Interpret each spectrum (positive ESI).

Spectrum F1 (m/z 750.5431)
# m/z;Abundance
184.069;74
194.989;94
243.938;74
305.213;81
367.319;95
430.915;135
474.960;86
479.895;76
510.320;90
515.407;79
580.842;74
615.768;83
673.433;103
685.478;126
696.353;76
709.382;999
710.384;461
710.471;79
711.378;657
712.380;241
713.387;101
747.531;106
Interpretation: Ion formula probably C43H77NO7P+. Some main peaks are unassigned, so the spectrum may be mixed. RT 9.6 min.

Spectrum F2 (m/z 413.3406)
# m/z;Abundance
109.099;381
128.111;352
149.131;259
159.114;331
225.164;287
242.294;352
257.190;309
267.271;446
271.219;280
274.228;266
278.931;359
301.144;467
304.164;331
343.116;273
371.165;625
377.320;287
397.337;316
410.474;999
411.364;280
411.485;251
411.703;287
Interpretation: Ion formula probably C28H45O2+. RT 10.0 min.

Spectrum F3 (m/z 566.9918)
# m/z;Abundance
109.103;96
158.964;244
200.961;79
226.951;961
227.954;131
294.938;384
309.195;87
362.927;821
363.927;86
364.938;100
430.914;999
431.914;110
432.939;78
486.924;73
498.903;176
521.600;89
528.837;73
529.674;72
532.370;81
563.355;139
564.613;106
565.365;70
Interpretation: Reads as inorganic or metal-containing ion. Estimated probability 0.80. RT 11.1 min.

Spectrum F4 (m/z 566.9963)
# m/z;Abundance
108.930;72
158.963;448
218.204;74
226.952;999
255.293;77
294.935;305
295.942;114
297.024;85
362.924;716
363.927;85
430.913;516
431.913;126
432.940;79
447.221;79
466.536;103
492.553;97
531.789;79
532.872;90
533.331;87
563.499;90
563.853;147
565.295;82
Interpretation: Reads as inorganic or metal-containing ion. Estimated probability 0.80. RT 11.6 min.

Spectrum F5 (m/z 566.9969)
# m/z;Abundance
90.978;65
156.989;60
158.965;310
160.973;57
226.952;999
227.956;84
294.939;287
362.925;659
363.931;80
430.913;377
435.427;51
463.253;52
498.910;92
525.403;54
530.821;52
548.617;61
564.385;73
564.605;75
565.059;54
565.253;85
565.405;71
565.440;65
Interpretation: Reads as inorganic or metal-containing ion. Estimated probability 0.80. RT 11.6 min.

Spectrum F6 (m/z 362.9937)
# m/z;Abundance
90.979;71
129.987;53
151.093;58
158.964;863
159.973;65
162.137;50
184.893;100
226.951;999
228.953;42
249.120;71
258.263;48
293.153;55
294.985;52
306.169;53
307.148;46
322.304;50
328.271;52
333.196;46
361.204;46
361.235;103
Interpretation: Reads as inorganic or metal-containing ion. A better scan would help confirm this. Estimated probability 0.78. RT 11.7 min.

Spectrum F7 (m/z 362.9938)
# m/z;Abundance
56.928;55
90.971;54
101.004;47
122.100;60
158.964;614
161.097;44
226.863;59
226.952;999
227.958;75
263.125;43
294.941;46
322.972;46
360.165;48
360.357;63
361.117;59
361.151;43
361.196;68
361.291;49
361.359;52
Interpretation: Reads as inorganic or metal-containing ion. Estimated probability 0.80. RT 11.7 min.

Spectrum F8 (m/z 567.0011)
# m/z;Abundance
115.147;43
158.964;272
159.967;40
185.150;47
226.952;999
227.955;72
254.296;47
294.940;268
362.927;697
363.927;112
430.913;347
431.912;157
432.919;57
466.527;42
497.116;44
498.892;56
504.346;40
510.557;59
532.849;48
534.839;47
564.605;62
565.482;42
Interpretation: Reads as inorganic or metal-containing ion. Estimated probability 0.80. RT 12.1 min.

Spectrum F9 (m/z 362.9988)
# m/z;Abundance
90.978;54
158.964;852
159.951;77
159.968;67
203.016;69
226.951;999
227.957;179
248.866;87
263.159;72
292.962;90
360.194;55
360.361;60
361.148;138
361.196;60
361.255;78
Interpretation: Reads as inorganic or metal-containing ion. Estimated probability 0.80. RT 12.2 min.

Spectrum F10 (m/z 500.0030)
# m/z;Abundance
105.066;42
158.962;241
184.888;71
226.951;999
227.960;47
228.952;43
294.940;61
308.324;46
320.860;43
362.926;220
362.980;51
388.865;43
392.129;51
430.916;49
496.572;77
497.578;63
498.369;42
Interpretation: Reads as inorganic or metal-containing ion. Estimated probability 0.80. RT 12.4 min.

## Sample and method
Organism or sample type: Cyanobacteria
Mass spectrometer: maXis
Preparation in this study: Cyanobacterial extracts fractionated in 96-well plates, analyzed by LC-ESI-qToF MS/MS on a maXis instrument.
Method: LC-ESI-qToF MS/MS, maXis
Data set: Cyanobacteria
MassIVE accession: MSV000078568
